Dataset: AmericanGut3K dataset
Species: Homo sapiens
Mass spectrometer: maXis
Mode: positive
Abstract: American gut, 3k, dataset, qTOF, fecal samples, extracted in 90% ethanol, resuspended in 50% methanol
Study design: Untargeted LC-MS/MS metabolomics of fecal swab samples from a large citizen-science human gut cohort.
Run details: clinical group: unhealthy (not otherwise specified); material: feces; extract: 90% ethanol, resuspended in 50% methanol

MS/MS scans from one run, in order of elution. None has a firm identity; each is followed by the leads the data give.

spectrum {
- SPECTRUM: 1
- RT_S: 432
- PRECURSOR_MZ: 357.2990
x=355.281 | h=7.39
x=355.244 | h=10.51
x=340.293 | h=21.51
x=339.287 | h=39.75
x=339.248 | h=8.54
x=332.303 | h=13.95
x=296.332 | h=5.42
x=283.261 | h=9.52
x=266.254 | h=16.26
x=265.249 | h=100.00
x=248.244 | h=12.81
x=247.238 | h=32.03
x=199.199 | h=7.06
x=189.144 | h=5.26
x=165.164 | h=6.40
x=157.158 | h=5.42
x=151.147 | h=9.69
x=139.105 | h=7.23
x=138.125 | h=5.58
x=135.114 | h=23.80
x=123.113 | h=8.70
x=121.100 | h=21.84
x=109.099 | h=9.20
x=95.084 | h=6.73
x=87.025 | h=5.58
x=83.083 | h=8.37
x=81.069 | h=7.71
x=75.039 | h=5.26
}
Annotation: Mass differences fit H2O to 339.287. The ion is C21H41O4+. This scan alone may not settle the call. Some main peaks are unassigned, so the spectrum may be mixed.

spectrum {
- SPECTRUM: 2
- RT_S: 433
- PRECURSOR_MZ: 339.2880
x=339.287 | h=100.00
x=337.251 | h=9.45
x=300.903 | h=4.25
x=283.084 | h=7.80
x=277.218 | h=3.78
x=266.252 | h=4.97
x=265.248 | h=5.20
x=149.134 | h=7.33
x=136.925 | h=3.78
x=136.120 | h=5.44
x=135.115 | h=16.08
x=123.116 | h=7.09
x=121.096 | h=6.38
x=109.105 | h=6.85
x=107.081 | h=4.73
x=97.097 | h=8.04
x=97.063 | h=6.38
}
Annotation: Best ion formula, uncertain: C21H39O3+. This scan alone may not settle the call.

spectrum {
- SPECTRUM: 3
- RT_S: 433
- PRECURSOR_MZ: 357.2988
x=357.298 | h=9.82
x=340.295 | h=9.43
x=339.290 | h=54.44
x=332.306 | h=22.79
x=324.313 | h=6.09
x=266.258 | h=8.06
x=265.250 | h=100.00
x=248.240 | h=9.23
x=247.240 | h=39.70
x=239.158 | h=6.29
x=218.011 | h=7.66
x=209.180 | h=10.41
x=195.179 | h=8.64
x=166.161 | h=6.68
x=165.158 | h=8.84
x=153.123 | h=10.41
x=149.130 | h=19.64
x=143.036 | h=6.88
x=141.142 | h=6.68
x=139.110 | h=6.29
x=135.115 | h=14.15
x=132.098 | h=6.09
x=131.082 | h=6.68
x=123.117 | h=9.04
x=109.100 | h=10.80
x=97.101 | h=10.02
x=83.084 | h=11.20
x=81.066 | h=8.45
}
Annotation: The ion is C21H41O4+. This scan alone may not settle the call. Some main peaks are unassigned, so the spectrum may be mixed.

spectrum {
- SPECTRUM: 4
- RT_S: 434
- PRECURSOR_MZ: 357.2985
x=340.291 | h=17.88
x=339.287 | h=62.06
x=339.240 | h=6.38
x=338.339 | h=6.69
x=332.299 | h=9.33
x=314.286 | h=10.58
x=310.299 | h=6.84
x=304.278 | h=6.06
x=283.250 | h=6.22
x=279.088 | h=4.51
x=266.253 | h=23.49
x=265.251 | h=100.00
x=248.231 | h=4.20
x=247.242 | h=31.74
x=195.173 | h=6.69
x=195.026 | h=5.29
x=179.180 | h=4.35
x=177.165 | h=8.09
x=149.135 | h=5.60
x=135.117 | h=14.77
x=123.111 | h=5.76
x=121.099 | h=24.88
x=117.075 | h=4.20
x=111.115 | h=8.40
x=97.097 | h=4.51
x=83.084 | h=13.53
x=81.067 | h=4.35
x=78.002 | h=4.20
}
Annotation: Mass differences fit H2O to 339.287. The ion is C21H41O4+. This scan alone may not settle the call. (p = 0.97)

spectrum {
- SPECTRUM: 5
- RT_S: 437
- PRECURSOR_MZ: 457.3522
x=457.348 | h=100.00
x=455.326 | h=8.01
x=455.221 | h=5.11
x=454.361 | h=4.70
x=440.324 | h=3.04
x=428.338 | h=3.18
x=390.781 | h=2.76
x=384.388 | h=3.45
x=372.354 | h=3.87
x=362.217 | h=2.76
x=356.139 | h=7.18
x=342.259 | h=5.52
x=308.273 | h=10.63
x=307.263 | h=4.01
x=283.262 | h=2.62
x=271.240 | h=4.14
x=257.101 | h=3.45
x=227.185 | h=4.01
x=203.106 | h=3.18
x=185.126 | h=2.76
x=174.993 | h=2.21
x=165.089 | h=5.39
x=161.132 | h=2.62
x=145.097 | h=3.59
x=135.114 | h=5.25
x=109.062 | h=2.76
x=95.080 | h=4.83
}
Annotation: The ion is C26H49O6+. This scan alone may not settle the call.

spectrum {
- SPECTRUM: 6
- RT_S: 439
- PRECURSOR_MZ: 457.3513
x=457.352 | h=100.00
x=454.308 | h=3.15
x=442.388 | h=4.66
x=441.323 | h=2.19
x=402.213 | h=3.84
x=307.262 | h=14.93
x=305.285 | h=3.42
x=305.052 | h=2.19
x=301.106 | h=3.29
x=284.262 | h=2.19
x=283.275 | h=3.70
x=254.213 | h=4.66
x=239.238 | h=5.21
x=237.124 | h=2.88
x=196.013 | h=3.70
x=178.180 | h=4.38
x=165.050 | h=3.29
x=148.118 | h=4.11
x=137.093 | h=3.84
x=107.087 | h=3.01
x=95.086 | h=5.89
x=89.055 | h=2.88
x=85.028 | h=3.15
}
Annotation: The ion is C26H49O6+. This scan alone may not settle the call.

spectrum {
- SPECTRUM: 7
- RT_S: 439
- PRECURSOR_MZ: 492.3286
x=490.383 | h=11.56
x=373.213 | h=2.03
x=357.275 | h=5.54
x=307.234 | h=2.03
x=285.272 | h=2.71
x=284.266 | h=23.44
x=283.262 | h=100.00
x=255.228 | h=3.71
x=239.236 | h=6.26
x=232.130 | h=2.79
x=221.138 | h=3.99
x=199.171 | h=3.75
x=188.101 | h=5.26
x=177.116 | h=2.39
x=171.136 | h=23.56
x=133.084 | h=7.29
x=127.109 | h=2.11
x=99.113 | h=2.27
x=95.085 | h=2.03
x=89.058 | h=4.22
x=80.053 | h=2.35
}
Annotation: Best ion formula, uncertain: C28H46NO6+. This scan alone may not settle the call. (p = 0.73)

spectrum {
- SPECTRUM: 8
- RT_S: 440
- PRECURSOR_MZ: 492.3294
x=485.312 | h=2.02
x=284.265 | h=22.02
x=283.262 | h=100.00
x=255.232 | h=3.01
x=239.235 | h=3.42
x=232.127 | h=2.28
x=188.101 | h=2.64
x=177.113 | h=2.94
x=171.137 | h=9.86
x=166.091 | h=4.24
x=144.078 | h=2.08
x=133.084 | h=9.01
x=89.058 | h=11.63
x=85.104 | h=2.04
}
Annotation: Best ion formula, uncertain: C28H46NO6+. This scan alone may not settle the call. (p = 0.75)
